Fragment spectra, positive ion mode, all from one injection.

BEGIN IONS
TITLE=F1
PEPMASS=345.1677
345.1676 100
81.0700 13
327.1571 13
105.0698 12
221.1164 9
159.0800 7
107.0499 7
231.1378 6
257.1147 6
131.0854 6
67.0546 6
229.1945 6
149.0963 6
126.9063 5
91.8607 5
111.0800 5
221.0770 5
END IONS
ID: Ion formula probably C18H26NaO5+. This ion alone may not settle the call. Confidence 0.69. Retention 255 s.
Peak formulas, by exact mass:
  345.1676: C18H26NaO5+ (precursor)
  327.1571: C18H24NaO4+
  257.1147: C14H18NaO3+
  231.1378: C15H19O2+
  221.1164: C13H17O3+
  159.0800: C11H11O+
  149.0963: C10H13O+
  131.0854: C10H11+
  111.0800: C7H11O+
  107.0499: C7H7O+
  105.0698: C8H9+
  81.0700: C6H9+
  67.0546: C5H7+

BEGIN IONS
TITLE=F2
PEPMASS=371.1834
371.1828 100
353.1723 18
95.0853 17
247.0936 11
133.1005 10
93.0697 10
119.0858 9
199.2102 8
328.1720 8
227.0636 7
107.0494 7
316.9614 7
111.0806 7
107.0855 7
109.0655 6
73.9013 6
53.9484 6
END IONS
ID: Ion C20H28NaO5+, likely [M+Na]+ of C20H28O5; structure open. This ion alone may not settle the call. Confidence 0.77. Retention 257 s.
Peak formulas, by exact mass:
  371.1828: C20H28NaO5+ (precursor)
  353.1723: C20H26NaO4+
  247.0936: C12H16NaO4+
  133.1005: C10H13+
  119.0858: C9H11+
  111.0806: C7H11O+
  109.0655: C7H9O+
  107.0855: C8H11+
  107.0494: C7H7O+
  95.0853: C7H11+
  93.0697: C7H9+

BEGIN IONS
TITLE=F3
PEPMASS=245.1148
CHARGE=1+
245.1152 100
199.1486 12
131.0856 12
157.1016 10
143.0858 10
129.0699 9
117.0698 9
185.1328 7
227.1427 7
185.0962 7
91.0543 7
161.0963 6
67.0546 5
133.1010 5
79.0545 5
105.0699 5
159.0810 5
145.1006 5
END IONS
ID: Ion formula probably C13H18NaO3+. This ion alone may not settle the call. Confidence 0.86. Retention 262 s.
Peak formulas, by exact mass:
  245.1152: C13H18NaO3+ (precursor)
  185.0962: C13H13O+
  161.0963: C11H13O+
  159.0810: C11H11O+
  157.1016: C12H13+
  145.1006: C11H13+
  143.0858: C11H11+
  133.1010: C10H13+
  131.0856: C10H11+
  129.0699: C10H9+
  117.0698: C9H9+
  105.0699: C8H9+
  91.0543: C7H7+
  79.0545: C6H7+
  67.0546: C5H7+

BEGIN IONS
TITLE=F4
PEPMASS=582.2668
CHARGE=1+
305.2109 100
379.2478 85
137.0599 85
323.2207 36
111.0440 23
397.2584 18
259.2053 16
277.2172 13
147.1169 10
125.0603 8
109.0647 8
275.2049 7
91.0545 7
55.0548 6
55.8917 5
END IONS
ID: Small ions: 147.1169 C11H15+, 137.0599 C8H9O2+, 111.0440 C6H7O2+, 109.0647 C7H9O+, 91.0545 C7H7+. Retention 264 s.

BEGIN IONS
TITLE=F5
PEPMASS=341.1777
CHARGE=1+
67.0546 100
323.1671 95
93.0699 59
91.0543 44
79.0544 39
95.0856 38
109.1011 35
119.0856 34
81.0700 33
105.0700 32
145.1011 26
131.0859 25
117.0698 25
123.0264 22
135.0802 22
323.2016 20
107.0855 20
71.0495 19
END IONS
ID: Ion formula probably C18H29O4S+. Confidence 0.53. Retention 265 s.
Peak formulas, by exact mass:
  323.1671: C18H27O3S+
  145.1011: C11H13+
  135.0802: C9H11O+
  131.0859: C10H11+
  123.0264: C7H7S+
  119.0856: C9H11+
  117.0698: C9H9+
  109.1011: C8H13+
  107.0855: C8H11+
  105.0700: C8H9+
  95.0856: C7H11+
  93.0699: C7H9+
  91.0543: C7H7+
  81.0700: C6H9+
  79.0544: C6H7+
  71.0495: C4H7O+
  67.0546: C5H7+

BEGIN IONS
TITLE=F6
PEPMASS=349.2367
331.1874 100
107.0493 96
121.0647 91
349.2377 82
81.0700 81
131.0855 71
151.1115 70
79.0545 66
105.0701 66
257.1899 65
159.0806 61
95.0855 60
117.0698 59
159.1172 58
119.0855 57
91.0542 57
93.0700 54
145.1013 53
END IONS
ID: Ion formula probably C21H33O4+. Confidence 0.54. Retention 271 s.
Peak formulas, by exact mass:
  349.2377: C21H33O4+ (precursor)
  257.1899: C18H25O+
  159.1172: C12H15+
  159.0806: C11H11O+
  151.1115: C10H15O+
  145.1013: C11H13+
  131.0855: C10H11+
  121.0647: C8H9O+
  119.0855: C9H11+
  117.0698: C9H9+
  107.0493: C7H7O+
  105.0701: C8H9+
  95.0855: C7H11+
  93.0700: C7H9+
  91.0542: C7H7+
  81.0700: C6H9+
  79.0545: C6H7+

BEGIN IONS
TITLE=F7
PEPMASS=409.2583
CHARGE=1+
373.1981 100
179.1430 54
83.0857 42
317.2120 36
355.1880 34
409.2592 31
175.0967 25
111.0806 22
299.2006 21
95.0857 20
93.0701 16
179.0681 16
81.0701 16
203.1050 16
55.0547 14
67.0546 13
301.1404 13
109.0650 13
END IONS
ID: Ion formula probably C23H37O6+. Confidence 0.80. Retention 277 s.
Peak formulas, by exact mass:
  409.2592: C23H37O6+ (precursor)
  317.2120: C20H29O3+
  299.2006: C20H27O2+
  179.1430: C12H19O+
  175.0967: C8H15O4+
  111.0806: C7H11O+
  109.0650: C7H9O+
  95.0857: C7H11+
  93.0701: C7H9+
  83.0857: C6H11+
  81.0701: C6H9+
  67.0546: C5H7+
  55.0547: C4H7+
Chance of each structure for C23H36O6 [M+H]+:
  COC1OC(=O)CC12CCC1(O2)C(C)CC(OC(C)=O)C2C(C)(C)CCCC21C (0.13)
  other (0.87)

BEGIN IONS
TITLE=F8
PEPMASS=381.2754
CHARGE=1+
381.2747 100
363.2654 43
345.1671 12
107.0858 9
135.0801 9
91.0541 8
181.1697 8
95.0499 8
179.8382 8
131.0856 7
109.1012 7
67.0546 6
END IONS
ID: Ion formula probably C24H38NaO2+. This ion alone may not settle the call. Confidence 0.51. Retention 279 s.
Peak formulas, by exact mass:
  381.2747: C24H38NaO2+ (precursor)
  363.2654: C24H36NaO+
  135.0801: C9H11O+
  131.0856: C10H11+
  109.1012: C8H13+
  107.0858: C8H11+
  95.0499: C6H7O+
  91.0541: C7H7+
  67.0546: C5H7+

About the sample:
Source given for the study: environmental samples
Instrument: Q Exactive
Study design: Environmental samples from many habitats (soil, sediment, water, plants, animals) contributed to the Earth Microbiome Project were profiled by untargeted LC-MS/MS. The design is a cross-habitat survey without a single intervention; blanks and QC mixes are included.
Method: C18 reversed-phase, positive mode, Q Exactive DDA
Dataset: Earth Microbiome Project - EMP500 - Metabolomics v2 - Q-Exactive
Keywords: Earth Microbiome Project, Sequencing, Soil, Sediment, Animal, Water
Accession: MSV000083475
